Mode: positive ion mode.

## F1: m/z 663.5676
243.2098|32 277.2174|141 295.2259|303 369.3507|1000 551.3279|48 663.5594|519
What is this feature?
Candidate ion formulas, none certain: C45H75O3+ (75% of fragment height); C40H75N2O5+ (75% of fragment height). The first would be C45H74O3 as [M+H]+. If C45H75O3+: fragment formulas: 369.3507 C27H45+, 295.2259 C18H31O3+, 277.2174 C18H29O2+. RT 9.5 min.

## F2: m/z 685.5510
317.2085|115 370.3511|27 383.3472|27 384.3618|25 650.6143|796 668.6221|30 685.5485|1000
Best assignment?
Composition C45H74NaO3+; not identified further. Another ion of the same compound would help confirm this. RT 9.5 min.

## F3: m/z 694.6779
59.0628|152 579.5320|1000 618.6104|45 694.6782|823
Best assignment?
Reads as inorganic or metal-containing ion. Estimated probability 0.80. RT 8.8 min.

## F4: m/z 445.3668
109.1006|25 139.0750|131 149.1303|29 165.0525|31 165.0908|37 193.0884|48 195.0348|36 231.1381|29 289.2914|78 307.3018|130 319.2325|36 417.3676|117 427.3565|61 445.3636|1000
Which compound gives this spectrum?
Precursor loses H2O to 427.3565. RT 9.6 min.

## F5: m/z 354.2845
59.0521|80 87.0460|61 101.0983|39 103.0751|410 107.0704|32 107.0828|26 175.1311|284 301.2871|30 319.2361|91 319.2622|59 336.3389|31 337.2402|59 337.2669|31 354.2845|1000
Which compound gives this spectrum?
Ion formula probably C17H40NO6+. A better scan would help confirm this. RT 9.3 min.

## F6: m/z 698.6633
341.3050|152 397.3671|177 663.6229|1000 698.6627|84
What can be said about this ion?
Composition C43H88NO5+; not identified further. A better scan would help confirm this. RT 9.6 min.

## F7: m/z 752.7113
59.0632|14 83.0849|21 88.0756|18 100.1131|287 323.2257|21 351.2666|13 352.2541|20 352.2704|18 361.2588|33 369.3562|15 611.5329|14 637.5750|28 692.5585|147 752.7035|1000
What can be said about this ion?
Fragments with one fitting formula: 100.1131 C6H14N+, 88.0756 C4H10NO+, 83.0849 C6H11+. RT 9.4 min.

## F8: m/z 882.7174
337.2767|12 547.4684|25[C35H63O4+] 571.4708|160[C37H63O4+] 573.4868|267[C37H65O4+] 575.4898|17 599.4982|23 623.5021|65[C41H67O4+] 688.5674|58[C43H76O6+•] 778.5640|17 778.5950|49 847.7020|13 864.7661|20 865.6929|89[C55H93O7+] 882.7186|1000[precursor]
Annotation?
C55H96NO7+; most likely C55H92O7 as [M+NH4]+. No structure assigned. Estimated probability 0.70. RT 9.4 min.

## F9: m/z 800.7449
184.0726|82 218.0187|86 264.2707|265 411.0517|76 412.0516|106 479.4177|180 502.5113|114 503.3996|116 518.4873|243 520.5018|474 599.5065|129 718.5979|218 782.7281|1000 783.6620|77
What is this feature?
Ion formula probably C52H98NO4+. RT 9.5 min.

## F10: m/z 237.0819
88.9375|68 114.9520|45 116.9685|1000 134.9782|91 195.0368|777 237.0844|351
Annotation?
Likely calcium adduct ion: CaC8H21O3S+. Estimated probability 0.93. RT 9.2 min.

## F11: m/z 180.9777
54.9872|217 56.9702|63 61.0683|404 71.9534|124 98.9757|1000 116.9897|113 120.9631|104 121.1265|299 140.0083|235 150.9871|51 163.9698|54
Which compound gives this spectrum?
Reads as inorganic or metal-containing ion. Estimated probability 0.80. RT 9.6 min.

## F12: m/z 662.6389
264.2689|124[C18H34N+] 278.2838|296[C19H36N+] 296.2939|34 626.6171|112 644.6310|1000[C43H82NO2+] 662.6402|248[precursor]
Identity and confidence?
Tentatively the lipid Cer 43:2;O2 (C43H83NO3, [M+H]+). Estimated probability 0.59. RT 8.7 min.

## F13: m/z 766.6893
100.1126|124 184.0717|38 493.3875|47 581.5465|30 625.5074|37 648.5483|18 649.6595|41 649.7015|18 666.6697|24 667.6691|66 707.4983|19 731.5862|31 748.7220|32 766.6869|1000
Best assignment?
Fragments with one fitting formula: 100.1126 C6H14N+. RT 9.2 min.

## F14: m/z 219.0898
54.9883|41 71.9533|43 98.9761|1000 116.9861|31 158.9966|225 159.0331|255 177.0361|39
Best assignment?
Reads as metal adduct ion. Estimated probability 0.71. RT 9.6 min.

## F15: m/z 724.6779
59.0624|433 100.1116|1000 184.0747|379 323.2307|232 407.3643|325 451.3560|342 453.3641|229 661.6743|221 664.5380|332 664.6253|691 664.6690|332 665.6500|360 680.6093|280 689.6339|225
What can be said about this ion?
Fragments with one fitting formula: 100.1116 C6H14N+. RT 9.3 min.

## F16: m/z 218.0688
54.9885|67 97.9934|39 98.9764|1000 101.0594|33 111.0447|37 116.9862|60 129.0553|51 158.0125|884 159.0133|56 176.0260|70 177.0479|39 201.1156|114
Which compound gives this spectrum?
Likely calcium adduct ion: CaC7H16NO4+. Estimated probability 0.62. RT 9.6 min.

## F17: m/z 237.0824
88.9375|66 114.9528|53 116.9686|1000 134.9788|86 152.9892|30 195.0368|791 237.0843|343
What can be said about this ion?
Likely calcium adduct ion: CaC8H21O3S+. Estimated probability 0.93. RT 8.7 min.

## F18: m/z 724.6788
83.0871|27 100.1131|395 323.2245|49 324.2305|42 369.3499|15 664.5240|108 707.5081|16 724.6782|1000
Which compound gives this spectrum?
Candidate ion formulas, none certain: C45H90NO5+ (60% of fragment height). Fragments with one fitting formula: 100.1131 C6H14N+. RT 8.8 min.

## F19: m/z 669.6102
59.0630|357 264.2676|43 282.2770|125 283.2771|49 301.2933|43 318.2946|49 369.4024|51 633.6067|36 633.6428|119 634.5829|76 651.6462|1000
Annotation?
Composition C40H81N2O5+; not identified further. Another ion of the same compound would help confirm this. RT 8.8 min.

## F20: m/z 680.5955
161.1326|31 277.2145|127[C18H29O2+] 295.2246|273 369.3505|1000[C27H45+] 439.1932|34 495.2605|124 551.3279|119 607.3914|153 663.4460|526 663.5675|459[C45H75O3+]
Annotation?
[M+NH4]+ of C45H74O3; a weak lead is CCCc1oc(CCCCCCCCC(=O)OC2CCC3(C)C(=CCC4C3CCC3(C)C(C(C)CCCC(C)C)CCC43)C2)c(C)c1C or something close to it. Class: Steroids and steroid derivatives. Estimated probability 0.52. RT 9.5 min.

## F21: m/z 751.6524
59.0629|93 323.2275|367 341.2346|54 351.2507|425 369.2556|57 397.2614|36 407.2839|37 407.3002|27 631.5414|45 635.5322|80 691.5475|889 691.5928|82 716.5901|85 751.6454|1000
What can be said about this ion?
Ion formula probably C45H87N2O6+. Another ion of the same compound would help confirm this. RT 9.3 min.

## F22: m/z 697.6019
59.0623|102 135.1131|33[C5H15N2O2+] 147.1160|40[C11H15+] 258.2249|53 293.2108|131[C18H29O3+] 294.2132|69 311.2222|87[C18H31O4+] 312.2260|70 369.3531|458[C27H45+] 370.3564|783 582.5356|157 680.5581|148 680.5860|57[C41H78NO6+] 697.6049|1000[precursor]
Identity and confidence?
Ion formula probably C41H81N2O6+. Another ion of the same compound would help confirm this. Estimated probability 0.68. RT 8.8 min.

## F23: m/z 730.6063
147.1169|48[C11H15+] 184.0710|31 287.2858|41 327.2250|58 367.3352|130[C27H43+] 369.3514|1000[C27H45+] 433.3709|33 647.5706|34 648.5612|597[C48H72+•] 670.5566|107[C46H72NO2+] 695.5757|261[C49H75O2+]
Which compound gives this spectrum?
Probably CE 22:6;O, C49H76O3, as [M+NH4]+. Estimated probability 0.80. RT 9.2 min.

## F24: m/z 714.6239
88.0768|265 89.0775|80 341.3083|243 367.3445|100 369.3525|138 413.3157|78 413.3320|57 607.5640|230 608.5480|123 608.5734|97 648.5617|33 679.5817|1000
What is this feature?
Ion formula probably C42H84NO7+. A better scan would help confirm this. RT 8.9 min.

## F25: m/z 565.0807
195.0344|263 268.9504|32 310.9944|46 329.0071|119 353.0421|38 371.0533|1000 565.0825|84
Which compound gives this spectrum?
Candidate ion formulas, none certain: C16H27N2O16P2+ (100% of fragment height). RT 8.8 min.

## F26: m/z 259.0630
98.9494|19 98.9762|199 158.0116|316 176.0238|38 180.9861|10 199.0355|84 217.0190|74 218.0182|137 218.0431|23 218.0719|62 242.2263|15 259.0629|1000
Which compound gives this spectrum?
Likely iron adduct ion: FeC13H17NO+. Estimated probability 0.67. RT 8.7 min.

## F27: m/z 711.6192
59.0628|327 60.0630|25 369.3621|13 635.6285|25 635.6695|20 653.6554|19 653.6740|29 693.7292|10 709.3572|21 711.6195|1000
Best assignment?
Ion formula probably C42H83N2O6+. Another ion of the same compound would help confirm this. RT 9.1 min.

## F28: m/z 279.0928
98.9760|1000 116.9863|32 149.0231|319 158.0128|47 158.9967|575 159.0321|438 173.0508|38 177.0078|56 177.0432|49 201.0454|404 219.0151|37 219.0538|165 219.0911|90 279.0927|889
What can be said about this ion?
Composition C18H16OP+; not identified further. Some main peaks are unassigned, so the spectrum may be mixed. RT 9.3 min.

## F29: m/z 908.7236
311.2524|14 337.2769|17 573.4814|33 587.4637|19[C37H63O5+] 597.4861|330[C39H65O4+] 599.5001|194[C39H67O4+] 601.5145|105 611.4698|16[C39H63O5+] 613.4938|13 621.4854|13[C41H65O4+] 623.5035|29[C41H67O4+] 714.6722|13 891.7025|137[C57H95O7+] 908.7352|1000[precursor]
What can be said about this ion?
C57H98NO7+; most likely C57H94O7 as [M+NH4]+. No structure assigned. Class: Glycerolipids. Estimated probability 0.96. RT 9.5 min.

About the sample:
Source: Homo sapiens
Sample metadata: material: fasted plasma; clinical group: healthy control; method: positive mode QTOF
Dataset: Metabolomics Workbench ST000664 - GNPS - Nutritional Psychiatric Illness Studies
